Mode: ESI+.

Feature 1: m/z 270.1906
High: 89.060 [C4H9O2+ (loss of C7H19NO4)] 133.086 [C6H13O3+ (loss of C5H15NO3)]
Mid: 239.148
Low: 177.112 [C8H17O4+ (loss of C3H11NO2)] 90.063 151.096 [C6H15O4+ (loss of C5H13NO2)] 107.070 195.123 134.089
ID: [M+NH4]+ of C11H24O6; a weak lead is 2,5,8,11,14-Pentaoxahexadecan-16-ol, COCCOCCOCCOCCOCCO or something close to it. Likely class: Organooxygen compounds. It comes off at 19.4 min.
Chance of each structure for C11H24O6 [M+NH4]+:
- 2,5,8,11,14-Pentaoxahexadecan-16-ol, COCCOCCOCCOCCOCCO: 0.41
- other: 0.59

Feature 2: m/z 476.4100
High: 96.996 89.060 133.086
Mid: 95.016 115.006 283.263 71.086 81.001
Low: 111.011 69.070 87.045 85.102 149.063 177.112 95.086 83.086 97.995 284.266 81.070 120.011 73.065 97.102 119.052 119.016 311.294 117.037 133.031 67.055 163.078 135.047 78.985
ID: Small ions: 95.086 C7H11+, 89.060 C4H9O2+, 87.045 C4H7O2+, 85.102 C6H13+, 83.086 C6H11+, 71.086 C5H11+, 69.070 C5H9+. It comes off at 19.3 min.

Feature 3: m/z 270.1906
High: 89.060 [C4H9O2+ (loss of C7H19NO4)] 133.086 [C6H13O3+ (loss of C5H15NO3)]
Mid: 239.148
Low: 228.232 177.112 [C8H17O4+ (loss of C3H11NO2)] 90.063 107.071 [C4H11O3+ (loss of C7H17NO3)] 151.096 [C6H15O4+ (loss of C5H13NO2)] 134.089 195.123
ID: [M+NH4]+ of C11H24O6; a weak lead is 2,5,8,11,14-Pentaoxahexadecan-16-ol, COCCOCCOCCOCCOCCO or something close to it. Likely class: Organooxygen compounds. It comes off at 19.2 min.
Chance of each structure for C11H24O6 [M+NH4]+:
- 2,5,8,11,14-Pentaoxahexadecan-16-ol, COCCOCCOCCOCCOCCO: 0.41
- other: 0.59

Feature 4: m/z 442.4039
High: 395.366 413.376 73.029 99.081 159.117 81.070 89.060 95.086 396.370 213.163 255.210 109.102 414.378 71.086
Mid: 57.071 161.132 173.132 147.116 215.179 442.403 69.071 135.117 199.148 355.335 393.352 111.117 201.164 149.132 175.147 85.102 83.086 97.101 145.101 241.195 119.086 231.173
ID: Ion formula probably C30H52NO+. Possibly formed in the source. It comes off at 19.1 min.

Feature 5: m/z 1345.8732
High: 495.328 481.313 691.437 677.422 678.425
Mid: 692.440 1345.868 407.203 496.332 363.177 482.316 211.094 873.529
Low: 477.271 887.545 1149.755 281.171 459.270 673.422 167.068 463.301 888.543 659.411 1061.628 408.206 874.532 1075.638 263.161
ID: Likely formula C73H126O20 ([M+Na]+, ion C73H126NaO20+). It comes off at 19.2 min.

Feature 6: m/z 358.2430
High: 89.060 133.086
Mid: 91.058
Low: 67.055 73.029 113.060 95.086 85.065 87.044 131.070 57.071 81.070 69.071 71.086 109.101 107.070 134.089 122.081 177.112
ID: Small ions: 113.060 C6H9O2+, 95.086 C7H11+, 89.060 C4H9O2+, 87.044 C4H7O2+, 85.065 C5H9O+, 81.070 C6H9+, 73.029 C3H5O2+, 69.071 C5H9+, 67.055 C5H7+. It comes off at 19.4 min.

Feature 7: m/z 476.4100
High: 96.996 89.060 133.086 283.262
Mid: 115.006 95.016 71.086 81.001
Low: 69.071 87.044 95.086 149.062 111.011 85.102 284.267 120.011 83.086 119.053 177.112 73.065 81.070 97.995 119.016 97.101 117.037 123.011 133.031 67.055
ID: Small ions: 95.086 C7H11+, 89.060 C4H9O2+, 87.044 C4H7O2+, 85.102 C6H13+, 83.086 C6H11+, 81.070 C6H9+, 73.065 C4H9O+, 71.086 C5H11+, 69.071 C5H9+. It comes off at 19.1 min.

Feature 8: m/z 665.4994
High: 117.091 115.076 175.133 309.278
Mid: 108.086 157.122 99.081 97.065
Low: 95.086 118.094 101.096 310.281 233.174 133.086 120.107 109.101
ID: Small ions: 117.091 C6H13O2+, 115.076 C6H11O2+, 101.096 C6H13O+, 99.081 C6H11O+, 97.065 C6H9O+, 95.086 C7H11+. It comes off at 19.3 min.

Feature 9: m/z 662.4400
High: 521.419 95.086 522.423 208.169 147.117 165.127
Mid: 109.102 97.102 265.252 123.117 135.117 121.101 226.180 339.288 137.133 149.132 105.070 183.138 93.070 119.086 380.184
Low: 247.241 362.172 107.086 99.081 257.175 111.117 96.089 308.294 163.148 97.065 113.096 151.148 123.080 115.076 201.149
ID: Small ions: 137.133 C10H17+, 135.117 C10H15+, 123.117 C9H15+, 121.101 C9H13+, 119.086 C9H11+, 113.096 C7H13O+, 111.117 C8H15+, 109.102 C8H13+, 107.086 C8H11+, 105.070 C8H9+, 99.081 C6H11O+, 97.102 C7H13+, 97.065 C6H9O+, 95.086 C7H11+, 93.070 C7H9+. It comes off at 19.3 min.

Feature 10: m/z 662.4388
High: 95.086 [C7H11+] 81.070 [C6H9+] 67.055 [C5H7+] 69.071 [C5H9+]
Mid: 83.086 [C6H11+] 208.169 85.065 [C5H9O+] 97.102 [C7H13+] 121.101 [C9H13+] 147.117 [C11H15+] 109.101 [C8H13+] 123.117 [C9H15+] 165.127 [C11H17O+] 135.116 [C10H15+] 521.419 71.050 [C4H7O+]
Low: 55.055 [C4H7+] 107.086 [C8H11+] 119.085 [C9H11+] 71.086 [C5H11+] 226.180 57.071 [C4H9+] 111.117 [C8H15+] 137.132 [C10H17+] 105.070 [C8H9+] 93.071 [C7H9+] 59.050 [C3H7O+] 85.102 [C6H13+] 99.081 [C6H11O+] 149.132 73.029 [C3H5O2+] 91.055 [C7H7+] 308.294 97.065 [C6H9O+] 339.288 79.055 [C6H7+]
ID: Ion formula probably C34H65NO9P+. It comes off at 19.1 min.

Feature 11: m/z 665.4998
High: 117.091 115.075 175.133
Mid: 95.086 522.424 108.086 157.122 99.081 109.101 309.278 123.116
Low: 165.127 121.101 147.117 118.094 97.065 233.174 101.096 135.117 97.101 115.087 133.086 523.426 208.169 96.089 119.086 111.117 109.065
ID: Small ions: 117.091 C6H13O2+, 115.087 C5H11N2O+, 115.075 C6H11O2+, 109.101 C8H13+, 101.096 C6H13O+, 99.081 C6H11O+, 97.101 C7H13+, 97.065 C6H9O+, 95.086 C7H11+. It comes off at 19.2 min.

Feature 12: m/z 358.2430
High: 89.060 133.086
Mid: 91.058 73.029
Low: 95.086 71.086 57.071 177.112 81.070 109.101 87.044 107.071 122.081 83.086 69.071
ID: Small ions: 133.086 C6H13O3+, 109.101 C8H13+, 95.086 C7H11+, 89.060 C4H9O2+, 87.044 C4H7O2+, 81.070 C6H9+, 73.029 C3H5O2+, 71.086 C5H11+. It comes off at 19.2 min.

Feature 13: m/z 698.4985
High: 119.086 [C9H11+]
Mid: 71.086 [C5H11+] 57.071 [C4H9+] 95.086 [C7H11+] 85.102 [C6H13+] 135.080 [C9H11O+] 111.044 [C6H7O2+] 120.089 81.070 [C6H9+]
Low: 109.101 [C8H13+] 129.055 [C6H9O3+] 105.001 83.086 [C6H11+] 97.102 [C7H13+] 69.034 [C4H5O+] 83.050 [C5H7O+] 107.086 [C8H11+] 111.117 [C8H15+] 67.055 [C5H7+] 123.117 [C9H15+] 69.071 [C5H9+] 91.055 207.186
ID: Ion formula probably C42H68NO7+. It comes off at 19.1 min.
Chance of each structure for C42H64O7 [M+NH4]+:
- CCCCCCCCCCCCCCCCCC(=O)OCC(O)C1OC(c2ccc(C)c(C)c2)OC2COC(c3ccc(C)c(C)c3)OC21: 0.14
- other: 0.86

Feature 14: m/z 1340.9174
High: 107.086 [C8H11+] 123.081 [C8H11O+] 95.086 [C7H11+] 97.065 [C6H9O+] 95.050 [C6H7O+] 135.117 [C10H15+] 121.101 [C9H13+] 223.169 147.117 [C11H15+] 93.070 [C7H9+] 149.132 [C11H17+] 105.070 [C8H9+] 125.096 [C8H13O+] 109.102 [C8H13+] 119.086 [C9H11+] 145.101 [C11H13+] 133.101 [C10H13+] 161.132 [C12H17+] 159.117 [C12H15+] 155.107 [C9H15O2+] 163.111 173.132 [C13H17+] 191.143 [C13H19O+] 99.081 [C6H11O+] 263.201 [C17H27O2+] 183.138
Mid: 131.086 [C10H11+] 151.112 [C10H15O+] 111.081 [C7H11O+] 175.148 [C13H19+] 171.116 109.065 [C7H9O+] 165.127 [C11H17O+] 187.148 [C14H19+] 137.096 [C9H13O+] 123.117 [C9H15+]
ID: Likely formula C73H126O20 ([M+NH4]+, ion C73H130NO20+). It comes off at 19.2 min.

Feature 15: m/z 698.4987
High: 119.086 [C9H11+]
Mid: 71.086 [C5H11+] 95.086 [C7H11+] 57.071 [C4H9+] 135.080 [C9H11O+] 111.044 [C6H7O2+] 85.102 [C6H13+]
Low: 109.101 [C8H13+] 120.089 81.070 [C6H9+] 129.055 [C6H9O3+] 97.102 [C7H13+] 83.086 [C6H11+] 105.001 69.034 [C4H5O+] 83.050 [C5H7O+] 207.185 123.117 [C9H15+] 107.086 [C8H11+] 111.117 [C8H15+] 67.055 [C5H7+] 69.071 91.055 133.065
ID: Ion formula probably C42H68NO7+. It comes off at 19.2 min.
Chance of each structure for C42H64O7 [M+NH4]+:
- CCCCCCCCCCCCCCCCCC(=O)OCC(O)C1OC(c2ccc(C)c(C)c2)OC2COC(c3ccc(C)c(C)c3)OC21: 0.14
- other: 0.86

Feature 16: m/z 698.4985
High: 119.086 [C9H11+]
Mid: 71.086 [C5H11+] 95.086 [C7H11+] 57.071 [C4H9+] 120.089 135.080 [C9H11O+]
Low: 105.001 85.102 [C6H13+] 111.044 [C6H7O2+] 207.185 97.102 [C7H13+] 81.070 [C6H9+] 109.101 [C8H13+] 129.055 [C6H9O3+] 83.086 [C6H11+] 69.034 [C4H5O+] 107.086 [C8H11+] 83.050 [C5H7O+] 123.117 69.071 91.055 111.117
ID: Ion formula probably C42H68NO7+. It comes off at 19.4 min.
Chance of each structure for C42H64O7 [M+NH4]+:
- CCCCCCCCCCCCCCCCCC(=O)OCC(O)C1OC(c2ccc(C)c(C)c2)OC2COC(c3ccc(C)c(C)c3)OC21: 0.14
- other: 0.86

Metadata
Source: Theonella swinhoei
Instrument: Q Exactive
Preparation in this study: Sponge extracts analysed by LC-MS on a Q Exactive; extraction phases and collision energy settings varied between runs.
Data set: Theonella swinhoei (white chemotype)
